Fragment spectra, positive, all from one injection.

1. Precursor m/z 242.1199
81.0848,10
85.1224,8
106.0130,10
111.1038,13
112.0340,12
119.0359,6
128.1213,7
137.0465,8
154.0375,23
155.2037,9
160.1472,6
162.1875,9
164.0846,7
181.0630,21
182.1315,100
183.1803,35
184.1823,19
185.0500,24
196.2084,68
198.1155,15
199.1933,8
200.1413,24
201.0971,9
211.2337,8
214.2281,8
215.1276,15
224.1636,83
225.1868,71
Tentative composition C12H20NO2S+. This scan alone may not settle the call. Much of the strong signal is not assigned to this ion. RT = 11.5 min

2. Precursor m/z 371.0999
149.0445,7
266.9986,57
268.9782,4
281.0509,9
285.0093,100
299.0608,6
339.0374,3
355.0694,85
Likely siloxane background ion. This scan alone may not settle the call. RT = 10.2 min

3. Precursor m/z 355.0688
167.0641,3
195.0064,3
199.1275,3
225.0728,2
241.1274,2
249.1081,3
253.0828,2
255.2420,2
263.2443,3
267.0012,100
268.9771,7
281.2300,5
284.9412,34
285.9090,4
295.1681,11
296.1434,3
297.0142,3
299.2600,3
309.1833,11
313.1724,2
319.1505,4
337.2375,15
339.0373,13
Likely siloxane background ion. This scan alone may not settle the call. RT = 11.3 min

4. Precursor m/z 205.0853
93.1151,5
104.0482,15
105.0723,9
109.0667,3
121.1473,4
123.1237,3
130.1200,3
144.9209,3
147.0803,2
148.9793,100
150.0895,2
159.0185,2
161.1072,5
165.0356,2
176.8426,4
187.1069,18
Tentative composition C12H13O3+. This scan alone may not settle the call. Much of the strong signal is not assigned to this ion. RT = 10.5 min

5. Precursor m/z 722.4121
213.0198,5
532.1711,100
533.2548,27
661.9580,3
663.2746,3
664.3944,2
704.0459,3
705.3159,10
Tentative composition C42H57N3NaO6+. This scan alone may not settle the call. RT = 10.6 min

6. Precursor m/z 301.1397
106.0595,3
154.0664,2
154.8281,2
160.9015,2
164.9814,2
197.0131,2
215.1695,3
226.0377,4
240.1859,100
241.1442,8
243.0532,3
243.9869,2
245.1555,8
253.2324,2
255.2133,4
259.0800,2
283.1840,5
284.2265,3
Tentative composition C16H22NaO4+. RT = 10.9 min

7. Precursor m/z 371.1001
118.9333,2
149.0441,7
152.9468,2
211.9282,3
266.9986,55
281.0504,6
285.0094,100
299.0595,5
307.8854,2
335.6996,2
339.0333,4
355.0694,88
Likely siloxane background ion. This scan alone may not settle the call. RT = 11.3 min

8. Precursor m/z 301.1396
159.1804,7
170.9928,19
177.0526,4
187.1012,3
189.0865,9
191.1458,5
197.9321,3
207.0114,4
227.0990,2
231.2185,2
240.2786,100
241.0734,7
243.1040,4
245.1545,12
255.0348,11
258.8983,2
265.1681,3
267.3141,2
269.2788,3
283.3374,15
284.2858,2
Tentative composition C16H22NaO4+. This scan alone may not settle the call. RT = 11.6 min

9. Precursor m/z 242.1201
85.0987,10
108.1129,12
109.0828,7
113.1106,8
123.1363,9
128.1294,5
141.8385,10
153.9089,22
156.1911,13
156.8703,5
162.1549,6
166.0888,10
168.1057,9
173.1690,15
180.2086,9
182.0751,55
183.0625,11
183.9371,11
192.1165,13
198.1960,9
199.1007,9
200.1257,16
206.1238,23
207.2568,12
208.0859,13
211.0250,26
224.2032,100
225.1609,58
Tentative composition C12H20NO2S+. This scan alone may not settle the call. Much of the strong signal is not assigned to this ion. RT = 11.0 min

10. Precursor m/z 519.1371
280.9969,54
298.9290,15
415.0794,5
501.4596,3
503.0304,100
Likely siloxane background ion. This scan alone may not settle the call. RT = 11.2 min

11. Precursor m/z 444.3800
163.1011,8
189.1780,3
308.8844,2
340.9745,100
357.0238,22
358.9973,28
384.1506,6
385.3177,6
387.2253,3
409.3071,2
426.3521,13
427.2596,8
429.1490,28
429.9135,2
Likely siloxane background ion. This scan alone may not settle the call. RT = 10.3 min

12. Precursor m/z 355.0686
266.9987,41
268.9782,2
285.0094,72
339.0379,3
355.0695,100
Likely siloxane background ion. RT = 10.2 min

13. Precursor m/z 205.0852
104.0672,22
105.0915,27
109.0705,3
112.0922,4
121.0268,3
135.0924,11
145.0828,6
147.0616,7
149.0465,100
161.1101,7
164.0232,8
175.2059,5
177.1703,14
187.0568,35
Tentative composition C12H13O3+. This scan alone may not settle the call. Much of the strong signal is not assigned to this ion. RT = 11.6 min

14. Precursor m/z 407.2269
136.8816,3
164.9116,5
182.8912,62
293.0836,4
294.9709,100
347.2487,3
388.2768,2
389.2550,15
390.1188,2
Composition C20H39O4S2+; not identified further. This scan alone may not settle the call. Much of the strong signal is not assigned to this ion. RT = 11.4 min

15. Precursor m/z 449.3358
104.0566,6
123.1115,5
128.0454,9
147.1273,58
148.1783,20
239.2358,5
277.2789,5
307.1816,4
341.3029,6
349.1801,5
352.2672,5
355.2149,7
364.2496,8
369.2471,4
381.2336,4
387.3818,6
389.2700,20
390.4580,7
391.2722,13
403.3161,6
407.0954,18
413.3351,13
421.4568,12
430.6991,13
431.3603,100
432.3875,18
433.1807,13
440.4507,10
Tentative composition C26H45N2O4+. This scan alone may not settle the call. Much of the strong signal is not assigned to this ion. RT = 11.8 min

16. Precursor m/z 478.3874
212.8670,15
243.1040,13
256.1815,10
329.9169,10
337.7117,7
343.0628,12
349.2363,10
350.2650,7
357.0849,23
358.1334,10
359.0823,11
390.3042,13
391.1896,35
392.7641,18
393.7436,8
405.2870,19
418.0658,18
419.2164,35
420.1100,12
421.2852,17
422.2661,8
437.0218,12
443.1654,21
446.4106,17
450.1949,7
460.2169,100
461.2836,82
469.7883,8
Composition C29H52NO4+; not identified further. This scan alone may not settle the call. Much of the strong signal is not assigned to this ion. RT = 11.4 min

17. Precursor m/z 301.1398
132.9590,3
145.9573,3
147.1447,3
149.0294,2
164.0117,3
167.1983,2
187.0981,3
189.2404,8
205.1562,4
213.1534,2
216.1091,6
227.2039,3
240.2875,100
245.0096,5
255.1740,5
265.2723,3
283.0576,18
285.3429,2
Tentative composition C16H22NaO4+. This scan alone may not settle the call. RT = 10.3 min

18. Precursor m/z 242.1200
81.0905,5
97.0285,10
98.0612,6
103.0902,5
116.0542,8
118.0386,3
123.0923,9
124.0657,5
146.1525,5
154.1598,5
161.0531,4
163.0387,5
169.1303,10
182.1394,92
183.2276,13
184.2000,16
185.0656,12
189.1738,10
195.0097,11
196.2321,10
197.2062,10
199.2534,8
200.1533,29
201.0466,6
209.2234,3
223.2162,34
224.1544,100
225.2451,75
Tentative composition C12H20NO2S+. This scan alone may not settle the call. Much of the strong signal is not assigned to this ion. RT = 10.6 min

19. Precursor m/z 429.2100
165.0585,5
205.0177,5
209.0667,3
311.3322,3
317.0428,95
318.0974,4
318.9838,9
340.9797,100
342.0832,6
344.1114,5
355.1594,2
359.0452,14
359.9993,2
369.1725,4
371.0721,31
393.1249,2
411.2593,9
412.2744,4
Tentative composition C20H38NaO4S2+. This ion alone may not settle the call. Much of the strong signal is not assigned to this ion. RT = 11.4 min

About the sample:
Source: Homo sapiens
Acquired on: LTQ Velos ETD
Study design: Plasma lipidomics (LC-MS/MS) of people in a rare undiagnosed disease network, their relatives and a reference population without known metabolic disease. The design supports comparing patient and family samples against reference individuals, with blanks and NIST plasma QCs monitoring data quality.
Sample metadata: clinical group: undiagnosed disease network participant (proband or relative); method: LC-MS/MS lipidomics positive mode; material: blood plasma
Project: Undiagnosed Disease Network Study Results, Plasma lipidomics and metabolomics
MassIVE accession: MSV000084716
